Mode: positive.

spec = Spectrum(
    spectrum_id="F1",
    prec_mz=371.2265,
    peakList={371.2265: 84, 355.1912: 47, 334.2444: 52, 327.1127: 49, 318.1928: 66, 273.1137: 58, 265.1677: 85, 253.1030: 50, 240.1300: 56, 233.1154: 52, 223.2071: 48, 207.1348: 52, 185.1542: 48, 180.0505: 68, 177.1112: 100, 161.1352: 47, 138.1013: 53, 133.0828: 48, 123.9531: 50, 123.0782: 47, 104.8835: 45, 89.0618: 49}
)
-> Tentative composition C16H35O9+. This scan alone may not settle the call. Much of the strong signal is not assigned to this ion. Retention 163 s.

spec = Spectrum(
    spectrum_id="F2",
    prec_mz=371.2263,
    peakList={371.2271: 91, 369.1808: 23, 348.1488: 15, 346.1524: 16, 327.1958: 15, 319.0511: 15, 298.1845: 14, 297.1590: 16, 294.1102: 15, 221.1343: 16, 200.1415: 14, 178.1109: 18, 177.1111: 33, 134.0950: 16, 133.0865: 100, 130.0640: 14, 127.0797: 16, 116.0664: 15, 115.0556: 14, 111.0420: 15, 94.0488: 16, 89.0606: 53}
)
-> Composition C16H35O9+; not identified further. Much of the strong signal is not assigned to this ion. Retention 164 s.

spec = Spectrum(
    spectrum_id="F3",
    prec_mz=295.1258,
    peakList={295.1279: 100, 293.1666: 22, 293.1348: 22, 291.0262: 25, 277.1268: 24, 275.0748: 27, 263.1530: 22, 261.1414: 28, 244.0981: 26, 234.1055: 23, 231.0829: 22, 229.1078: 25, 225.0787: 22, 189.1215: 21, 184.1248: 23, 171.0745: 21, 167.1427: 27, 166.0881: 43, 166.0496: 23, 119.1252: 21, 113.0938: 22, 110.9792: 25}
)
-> Tentative composition C14H19N2O5+. This scan alone may not settle the call. Much of the strong signal is not assigned to this ion. Retention 164 s.

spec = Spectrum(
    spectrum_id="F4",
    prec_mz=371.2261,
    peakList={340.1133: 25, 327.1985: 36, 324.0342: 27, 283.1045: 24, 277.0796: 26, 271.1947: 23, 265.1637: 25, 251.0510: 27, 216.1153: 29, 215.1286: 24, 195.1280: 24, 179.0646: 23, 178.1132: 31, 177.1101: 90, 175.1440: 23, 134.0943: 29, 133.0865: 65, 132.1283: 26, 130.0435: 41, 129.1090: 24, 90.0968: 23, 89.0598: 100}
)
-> By mass alone: 89.0598 C4H9O2+. No formula scored well. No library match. Retention 165 s.

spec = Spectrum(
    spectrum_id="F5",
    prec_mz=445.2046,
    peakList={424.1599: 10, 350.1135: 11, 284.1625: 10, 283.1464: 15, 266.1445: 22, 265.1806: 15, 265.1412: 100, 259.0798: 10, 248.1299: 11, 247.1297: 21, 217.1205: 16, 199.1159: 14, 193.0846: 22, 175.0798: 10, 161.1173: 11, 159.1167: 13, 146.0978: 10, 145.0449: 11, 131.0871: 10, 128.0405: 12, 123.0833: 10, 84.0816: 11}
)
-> Mass differences fit C6H12O6 to 265.1412. By mass alone: 161.1173 C8H17O3+, 159.1167 C12H15+, 84.0816 C5H10N+. No formula scored well. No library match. Retention 166 s.

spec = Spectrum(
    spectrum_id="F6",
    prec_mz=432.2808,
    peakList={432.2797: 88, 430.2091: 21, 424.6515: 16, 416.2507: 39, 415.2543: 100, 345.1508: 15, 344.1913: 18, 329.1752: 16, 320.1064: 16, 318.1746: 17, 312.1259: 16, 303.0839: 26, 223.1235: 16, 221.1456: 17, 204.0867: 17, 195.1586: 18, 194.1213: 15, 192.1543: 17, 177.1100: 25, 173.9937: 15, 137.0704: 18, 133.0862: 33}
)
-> Tentative composition C18H42NO10+. This scan alone may not settle the call. Much of the strong signal is not assigned to this ion. Retention 166 s.

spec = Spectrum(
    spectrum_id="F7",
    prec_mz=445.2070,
    peakList={283.1561: 8, 267.1515: 6, 266.1483: 17, 265.1423: (100, "C15H21O4+"), 263.1659: 6, 247.1304: (20, "C15H19O3+"), 229.1232: (7, "C15H17O2+"), 212.1244: 7, 211.1181: (8, "C8H19O6+"), 199.1096: 12, 193.0847: (13, "C11H13O3+"), 189.0894: (9, "C12H13O2+"), 187.1044: 8, 175.0739: (11, "C11H11O2+"), 171.0771: 6, 167.1084: 6, 160.0848: 6, 159.1113: 10, 155.1089: 7, 155.0930: 5, 123.0789: 6, 106.0060: 6}
)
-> Tentative composition C21H33O10+. This scan alone may not settle the call. Confidence 0.81. Retention 167 s.
Structure candidates for C21H32O10 [M+H]+, most likely first: dihydrophaseic acid 4-O-glucoside, CC(C=CC1(O)C2(C)COC1(C)CC(OC1OC(CO)C(O)C(O)C1O)C2)=CC(=O)O 13%; other 87%

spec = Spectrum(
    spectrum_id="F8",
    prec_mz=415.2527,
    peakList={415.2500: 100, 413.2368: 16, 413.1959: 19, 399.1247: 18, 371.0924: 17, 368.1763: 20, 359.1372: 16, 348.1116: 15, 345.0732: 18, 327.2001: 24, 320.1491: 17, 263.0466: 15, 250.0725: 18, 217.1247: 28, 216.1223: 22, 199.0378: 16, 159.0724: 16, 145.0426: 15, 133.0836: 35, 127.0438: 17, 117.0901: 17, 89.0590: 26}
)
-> Tentative composition C18H39O10+. Much of the strong signal is not assigned to this ion. Retention 167 s.

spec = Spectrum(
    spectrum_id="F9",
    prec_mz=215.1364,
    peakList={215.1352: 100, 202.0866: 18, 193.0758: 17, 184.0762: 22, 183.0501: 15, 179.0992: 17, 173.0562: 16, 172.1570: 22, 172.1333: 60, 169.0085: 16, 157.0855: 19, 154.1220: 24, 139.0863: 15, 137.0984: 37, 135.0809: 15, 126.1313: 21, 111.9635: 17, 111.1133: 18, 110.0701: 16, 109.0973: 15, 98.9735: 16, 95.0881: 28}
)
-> No formula scored well. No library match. Retention 167 s.

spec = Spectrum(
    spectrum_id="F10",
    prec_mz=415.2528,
    peakList={415.2539: (100, "precursor"), 413.1980: 13, 408.1624: 8, 382.6693: 7, 371.2241: (18, "C16H35O9+"), 327.2036: 10, 301.0678: 9, 284.1808: 11, 265.2143: (7, "C17H29O2+"), 242.1412: 7, 221.1373: (15, "C10H21O5+ (*CCOCCOCCOCCOCCO)"), 216.1237: 28, 202.1025: 8, 189.0229: (7, "C3H9O9+"), 178.1153: 9, 177.1121: (51, "C8H17O4+ (*CCOCCOCCOCCO)"), 134.0868: 9, 133.0849: (69, "C6H13O3+ (*CCOCCOCCO)"), 123.1178: 7, 95.0887: 6, 90.0628: 8, 89.0581: 27}
)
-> Likely Nonaethylene glycol, OCCOCCOCCOCCOCCOCCOCCOCCOCCO (C18H38O10, [M+H]+). Confidence 0.83. Retention 169 s.
Structure candidates for C18H38O10 [M+H]+, most likely first: Nonaethylene glycol, OCCOCCOCCOCCOCCOCCOCCOCCOCCO 83%; OCCOCCOCCOCC(COCCO)COCCOCCOCCO 4%; COCOCOCCCOCOCCCOCOCCCOCCOCCO 3%; other 10%

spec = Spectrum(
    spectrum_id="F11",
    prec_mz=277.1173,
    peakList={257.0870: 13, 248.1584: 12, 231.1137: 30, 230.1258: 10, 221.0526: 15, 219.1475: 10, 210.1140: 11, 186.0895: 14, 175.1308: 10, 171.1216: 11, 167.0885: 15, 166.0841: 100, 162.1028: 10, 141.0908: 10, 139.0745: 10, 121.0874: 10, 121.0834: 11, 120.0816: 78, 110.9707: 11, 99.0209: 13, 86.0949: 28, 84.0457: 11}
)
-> Composition C14H17N2O4+; not identified further. This scan alone may not settle the call. Much of the strong signal is not assigned to this ion. Retention 170 s.

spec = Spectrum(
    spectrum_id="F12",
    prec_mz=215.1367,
    peakList={215.1334: 36, 203.0796: 12, 197.1283: (23, "C10H17N2O2+"), 192.0192: 12, 181.0946: 13, 172.1332: (55, "C9H18NO2+"), 156.1127: 13, 155.1029: 18, 155.0700: (12, "C8H11O3+"), 154.1221: (100, "C9H16NO+"), 153.9963: 12, 142.0653: 12, 139.0758: (12, "C8H11O2+"), 137.0951: (24, "C9H13O+"), 121.0639: (12, "C8H9O+"), 111.1174: (13, "C8H15+"), 111.0441: (12, "C6H7O2+"), 109.1005: (27, "C8H13+"), 101.0569: 12, 96.0900: 11, 93.0700: (12, "C7H9+"), 85.0632: 11}
)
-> Ion C10H19N2O3+, likely [M+H]+ of C10H18N2O3; structure open. This scan alone may not settle the call. Confidence 0.85. Retention 170 s.
Structure candidates for C10H18N2O3 [M+H]+, most likely first: Dethiobiotin, CC1NC(=O)NC1CCCCCC(=O)O 32%; 2-[1-[(carbamoylamino)methyl]cyclohexyl]acetic acid, NC(=O)NCC1(CC(=O)O)CCCCC1 13%; other 55%

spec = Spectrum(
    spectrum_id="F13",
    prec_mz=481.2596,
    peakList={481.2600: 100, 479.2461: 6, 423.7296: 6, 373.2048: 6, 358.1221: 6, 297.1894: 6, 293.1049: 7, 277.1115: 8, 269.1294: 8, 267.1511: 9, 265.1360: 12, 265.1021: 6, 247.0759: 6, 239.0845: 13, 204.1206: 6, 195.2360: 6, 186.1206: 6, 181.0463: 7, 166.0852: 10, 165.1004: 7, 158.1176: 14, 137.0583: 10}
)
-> Tentative composition C20H42NaO11+. This ion alone may not settle the call. Retention 171 s.

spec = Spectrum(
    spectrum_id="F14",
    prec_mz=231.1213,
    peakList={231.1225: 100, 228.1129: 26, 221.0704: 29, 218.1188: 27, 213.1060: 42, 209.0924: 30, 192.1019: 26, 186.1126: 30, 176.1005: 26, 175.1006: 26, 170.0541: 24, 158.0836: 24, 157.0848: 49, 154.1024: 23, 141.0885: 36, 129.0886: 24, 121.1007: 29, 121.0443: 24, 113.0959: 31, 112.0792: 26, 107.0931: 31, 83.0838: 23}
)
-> Tentative composition C11H19O5+. This scan alone may not settle the call. Much of the strong signal is not assigned to this ion. Retention 173 s.

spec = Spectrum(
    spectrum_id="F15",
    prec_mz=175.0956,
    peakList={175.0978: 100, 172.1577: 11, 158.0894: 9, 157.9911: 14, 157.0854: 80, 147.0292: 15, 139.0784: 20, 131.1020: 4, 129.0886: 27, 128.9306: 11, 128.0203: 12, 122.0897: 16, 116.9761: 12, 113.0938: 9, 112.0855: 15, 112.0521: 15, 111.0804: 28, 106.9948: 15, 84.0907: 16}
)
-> Mass differences fit H2O to 157.0854, CH2O2 + H2O to 111.0804. No formula scored well. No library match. Retention 173 s.

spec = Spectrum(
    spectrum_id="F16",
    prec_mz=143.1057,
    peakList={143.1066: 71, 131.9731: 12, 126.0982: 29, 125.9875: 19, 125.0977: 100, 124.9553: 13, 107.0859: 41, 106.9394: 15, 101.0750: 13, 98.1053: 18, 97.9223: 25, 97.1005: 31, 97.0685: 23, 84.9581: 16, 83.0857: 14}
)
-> Ion C8H15O2+, likely [M+H]+ of C8H14O2; structure open. Retention 177 s.

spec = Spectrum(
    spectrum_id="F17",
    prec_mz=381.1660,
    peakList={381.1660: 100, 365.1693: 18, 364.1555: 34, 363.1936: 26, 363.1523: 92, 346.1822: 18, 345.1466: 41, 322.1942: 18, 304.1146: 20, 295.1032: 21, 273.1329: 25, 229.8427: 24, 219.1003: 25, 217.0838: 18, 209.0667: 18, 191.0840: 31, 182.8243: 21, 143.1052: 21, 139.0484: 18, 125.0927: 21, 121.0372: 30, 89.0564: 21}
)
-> Tentative composition C21H26NaO5+. This scan alone may not settle the call. Retention 177 s.

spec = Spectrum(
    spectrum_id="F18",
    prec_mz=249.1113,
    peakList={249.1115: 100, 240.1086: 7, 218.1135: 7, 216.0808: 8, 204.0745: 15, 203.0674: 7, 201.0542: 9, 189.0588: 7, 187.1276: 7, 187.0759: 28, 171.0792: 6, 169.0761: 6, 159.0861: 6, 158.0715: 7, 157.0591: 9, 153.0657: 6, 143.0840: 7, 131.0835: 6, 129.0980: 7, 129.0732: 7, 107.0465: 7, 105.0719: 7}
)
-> No formula scored well. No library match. Retention 178 s.

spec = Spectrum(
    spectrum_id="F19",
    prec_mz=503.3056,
    peakList={503.3022: (89, "precursor"), 501.2841: 9, 501.2511: 14, 489.1983: 9, 452.1319: 10, 415.2618: 21, 398.0935: 9, 367.1249: 10, 319.0671: 10, 309.1903: (16, "C14H29O7+ (*CCOCCOCCOCCOCCOCCOCCO)"), 290.0779: 10, 271.0970: 9, 259.0868: 9, 241.0890: 11, 221.1356: 20, 203.0688: (11, "C12H11O3+"), 181.0508: 9, 178.1147: 17, 177.1139: 69, 134.0925: 11, 133.0852: (100, "C6H13O3+ (*CCOCCOCCO)"), 89.0588: (44, "C4H9O2+ (*CCOCCO)")}
)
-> Likely undecaethylene glycol, OCCOCCOCCOCCOCCOCCOCCOCCOCCOCCOCCO (C22H46O12, [M+H]+). Class: Organooxygen compounds. Confidence 0.85. Retention 179 s.
Structure candidates for C22H46O12 [M+H]+, most likely first: undecaethylene glycol, OCCOCCOCCOCCOCCOCCOCCOCCOCCOCCOCCO 85%; other 15%

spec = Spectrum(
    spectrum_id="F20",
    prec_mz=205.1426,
    peakList={205.1453: 8, 187.1317: (25, "C10H19O3+"), 182.0861: 4, 181.0763: 5, 174.0884: 6, 164.9911: 6, 143.1172: 4, 142.0960: 7, 141.0905: (100, "C8H13O2+"), 126.0154: 5, 123.0812: (20, "C8H11O+"), 110.1037: 4, 103.0492: 4, 100.0902: 5, 98.0685: 5, 97.0637: (38, "C6H9O+"), 97.0118: 5, 95.0869: 9, 91.0523: 4}
)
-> Composition C10H21O4+; not identified further. This scan alone may not settle the call. Confidence 0.96. Retention 179 s.

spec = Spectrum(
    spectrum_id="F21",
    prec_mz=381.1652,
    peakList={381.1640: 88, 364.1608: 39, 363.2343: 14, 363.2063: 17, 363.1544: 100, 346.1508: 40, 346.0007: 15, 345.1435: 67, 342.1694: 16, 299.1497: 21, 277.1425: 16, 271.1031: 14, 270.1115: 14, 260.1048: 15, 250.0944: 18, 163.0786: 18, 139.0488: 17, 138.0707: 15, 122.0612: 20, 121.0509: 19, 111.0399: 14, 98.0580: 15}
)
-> Tentative composition C21H26NaO5+. This scan alone may not settle the call. Retention 182 s.

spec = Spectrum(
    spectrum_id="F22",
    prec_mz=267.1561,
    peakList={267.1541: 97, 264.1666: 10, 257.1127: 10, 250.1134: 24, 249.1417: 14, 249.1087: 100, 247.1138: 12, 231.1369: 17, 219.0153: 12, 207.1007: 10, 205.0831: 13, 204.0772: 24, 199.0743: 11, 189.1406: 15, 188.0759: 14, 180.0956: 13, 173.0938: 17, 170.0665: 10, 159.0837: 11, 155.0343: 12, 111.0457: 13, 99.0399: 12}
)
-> No formula scored well. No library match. Retention 186 s.

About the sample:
Source: Homo sapiens
MS platform: maXis
Study design: Forensic study of skin chemistry from swabs of volunteers' hands (fingers and palm) and of their personal objects such as phones, keys and wallets. Samples come from many healthy volunteers, analysed by LC-MS/MS.
Material: skin swab, middle finger
Clinical group: healthy
Method: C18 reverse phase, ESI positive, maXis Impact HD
Extract: ethanol-water (1:1)
Title: Forensic study, swabs of hands and objects, 80 volunteers.
Accession: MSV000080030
